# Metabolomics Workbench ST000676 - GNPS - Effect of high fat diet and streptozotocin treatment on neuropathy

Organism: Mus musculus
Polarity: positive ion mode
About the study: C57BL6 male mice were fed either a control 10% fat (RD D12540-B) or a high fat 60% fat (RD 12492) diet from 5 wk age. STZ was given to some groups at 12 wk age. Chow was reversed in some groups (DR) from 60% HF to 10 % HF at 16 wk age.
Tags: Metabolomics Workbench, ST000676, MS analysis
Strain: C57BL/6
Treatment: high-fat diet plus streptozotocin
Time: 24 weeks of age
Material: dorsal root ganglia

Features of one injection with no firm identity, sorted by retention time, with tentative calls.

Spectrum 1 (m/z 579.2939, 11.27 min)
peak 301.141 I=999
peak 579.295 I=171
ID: Ion formula C32H44NaO8+; adduct and structure open. A better scan would help confirm this.

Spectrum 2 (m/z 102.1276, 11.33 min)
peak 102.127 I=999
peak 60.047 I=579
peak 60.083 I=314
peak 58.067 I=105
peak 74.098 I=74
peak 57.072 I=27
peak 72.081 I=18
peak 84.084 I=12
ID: Ion formula probably C6H16N+.

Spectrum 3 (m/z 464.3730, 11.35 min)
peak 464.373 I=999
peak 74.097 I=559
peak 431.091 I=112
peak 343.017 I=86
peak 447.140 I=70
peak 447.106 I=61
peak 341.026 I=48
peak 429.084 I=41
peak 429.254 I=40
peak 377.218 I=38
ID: Ion formula probably C28H50NO4+. A better scan would help confirm this.
Peaks: 74.097: C4H12N+; 464.373: C28H50NO4+ (precursor)

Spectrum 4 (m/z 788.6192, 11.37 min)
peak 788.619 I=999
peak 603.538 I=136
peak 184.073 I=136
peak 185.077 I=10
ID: Ion formula probably C44H87NO8P+. A better scan would help confirm this.
Peaks: 184.073: C5H15NO4P+; 788.619: C44H87NO8P+ (precursor)

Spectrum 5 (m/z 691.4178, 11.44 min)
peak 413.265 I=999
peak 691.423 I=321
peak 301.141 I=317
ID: Ion formula C40H60NaO8+; adduct and structure open. A better scan would help confirm this.
Peaks: 301.141: C16H22NaO4+; 691.423: C40H60NaO8+ (precursor)

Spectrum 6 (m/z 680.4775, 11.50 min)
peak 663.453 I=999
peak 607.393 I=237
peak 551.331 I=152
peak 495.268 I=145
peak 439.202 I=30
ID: [M+NH4]+ of C42H63O4P; probably Tris(2,4-di-tert-butylphenyl)phosphate, CC(C)(C)c1ccc(OP(=O)(Oc2ccc(C(C)(C)C)cc2C(C)(C)C)Oc2ccc(C(C)(C)C)cc2C(C)(C)C)c(C(C)(C)C)c1 or a near isomer. Likely class: Organic phosphoric acids and derivatives.
Peaks: 495.268: C30H40O4P+ (C12H27N lost); 551.331: C34H48O4P+ (C8H19N lost); 607.393: C38H56O4P+ (C4H11N lost); 663.453: C42H64O4P+ (NH3 lost)
Structure candidates for C42H63O4P [M+NH4]+, most likely first: 36% Tris(2,4-di-tert-butylphenyl)phosphate, CC(C)(C)c1ccc(OP(=O)(Oc2ccc(C(C)(C)C)cc2C(C)(C)C)Oc2ccc(C(C)(C)C)cc2C(C)(C)C)c(C(C)(C)C)c1; 4% tris(3,5-ditert-butylphenyl) phosphate, CC(C)(C)c1cc(OP(=O)(Oc2cc(C(C)(C)C)cc(C(C)(C)C)c2)Oc2cc(C(C)(C)C)cc(C(C)(C)C)c2)cc(C(C)(C)C)c1; 60% something else

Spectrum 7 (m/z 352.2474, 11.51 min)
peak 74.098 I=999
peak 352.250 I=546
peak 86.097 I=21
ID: Ion formula C20H34NO4+; adduct and structure open. A better scan would help confirm this.

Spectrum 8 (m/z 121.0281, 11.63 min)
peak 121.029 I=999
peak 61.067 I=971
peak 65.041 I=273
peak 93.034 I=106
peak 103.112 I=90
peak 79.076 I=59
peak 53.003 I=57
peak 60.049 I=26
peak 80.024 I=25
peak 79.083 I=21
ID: C7H5O2+; most likely C7H4O2 as [M+H]+. No structure assigned.

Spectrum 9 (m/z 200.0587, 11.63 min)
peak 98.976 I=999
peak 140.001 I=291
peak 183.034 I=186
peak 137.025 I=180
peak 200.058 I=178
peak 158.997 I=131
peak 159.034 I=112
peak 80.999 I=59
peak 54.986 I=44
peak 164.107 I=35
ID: Likely calcium adduct ion: CaC7H14NO3+.

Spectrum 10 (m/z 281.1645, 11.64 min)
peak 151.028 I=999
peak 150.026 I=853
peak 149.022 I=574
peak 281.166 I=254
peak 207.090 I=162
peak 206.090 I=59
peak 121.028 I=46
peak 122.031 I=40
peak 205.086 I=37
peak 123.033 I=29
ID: Ion formula probably C16H23O4+. What was isolated is the M+2 isotope of that ion.

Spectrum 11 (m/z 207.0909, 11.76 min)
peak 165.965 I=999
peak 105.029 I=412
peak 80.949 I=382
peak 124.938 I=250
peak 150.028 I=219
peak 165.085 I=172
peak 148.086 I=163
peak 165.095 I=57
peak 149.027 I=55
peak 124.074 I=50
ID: Likely inorganic or metal-containing ion. A better scan would help confirm this.

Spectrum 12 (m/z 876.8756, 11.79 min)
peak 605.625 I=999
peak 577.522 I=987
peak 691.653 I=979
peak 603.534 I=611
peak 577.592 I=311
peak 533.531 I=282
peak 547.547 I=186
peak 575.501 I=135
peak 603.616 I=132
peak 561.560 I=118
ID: Ion formula probably C57H114NO4+. This ion alone may not settle the call.

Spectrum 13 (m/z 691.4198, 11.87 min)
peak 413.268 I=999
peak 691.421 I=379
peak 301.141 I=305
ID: Ion formula probably C40H60NaO8+. A better scan would help confirm this.
